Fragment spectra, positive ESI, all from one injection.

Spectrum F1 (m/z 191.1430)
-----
#1 107.086, Intensität 0.622 (C8H11+ (C5H8O lost))
#2 121.101, Intensität 0.414 (C9H13+ (C4H6O lost))
#3 131.086, Intensität 0.588 (C10H11+ (C3H8O lost))
#4 135.117, Intensität 0.270 (C10H15+ (C3H4O lost))
#5 145.076, Intensität 0.347
#6 145.101, Intensität 0.267 (C11H13+ (C2H6O lost))
#7 163.148, Intensität 0.450 (C12H19+ (CO lost))
#8 173.071, Intensität 0.762
#9 173.132, Intensität 0.502 (C13H17+ (H2O lost))
#10 191.143, Intensität 1.000 (C13H19O+ (precursor))
-----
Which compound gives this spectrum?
The ion is C13H19O+. Retention time: 2.8 min.

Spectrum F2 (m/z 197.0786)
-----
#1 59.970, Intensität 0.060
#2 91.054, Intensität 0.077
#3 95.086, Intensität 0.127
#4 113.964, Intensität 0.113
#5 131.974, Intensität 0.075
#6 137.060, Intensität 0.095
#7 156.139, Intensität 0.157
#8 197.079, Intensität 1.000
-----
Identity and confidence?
Tentative composition C8H14NaO4+. Possibly formed in the source. Retention time: 3.3 min.

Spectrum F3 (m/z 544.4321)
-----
#1 72.081, Intensität 0.216 (C4H10N+)
#2 86.097, Intensität 0.147 (C5H12N+)
#3 140.144, Intensität 0.101 (C9H18N+)
#4 142.123, Intensität 0.531 (C8H16NO+)
#5 183.150, Intensität 0.072 (C10H19N2O+)
#6 227.212, Intensität 0.131 (C13H27N2O+)
#7 244.238, Intensität 0.137 (C13H30N3O+)
#8 286.249, Intensität 0.086 (C15H32N3O2+)
#9 508.412, Intensität 0.171 (C29H54N3O4+ (2 H2O lost))
#10 544.433, Intensität 1.000 (C29H58N3O6+ (precursor))
-----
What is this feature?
Likely formula C29H57N3O6 ([M+H]+, ion C29H58N3O6+). Retention time: 4.0 min.

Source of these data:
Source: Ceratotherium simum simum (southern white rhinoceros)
Mass spectrometer: Q Exactive
Study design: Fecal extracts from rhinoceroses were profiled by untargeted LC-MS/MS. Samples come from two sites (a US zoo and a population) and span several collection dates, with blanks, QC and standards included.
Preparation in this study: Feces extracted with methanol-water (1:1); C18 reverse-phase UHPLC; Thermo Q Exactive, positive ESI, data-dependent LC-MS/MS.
Setting: zoo
Material: feces
Latitude and longitude as deposited: 32.88 N, 117.23 W
Health: healthy
Method: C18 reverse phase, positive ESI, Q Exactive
Extract: methanol-water (1:1)
Sex: female
Dataset: SD Zoo - Rhino fecal samples 2019
Tags: Rhino, fecal
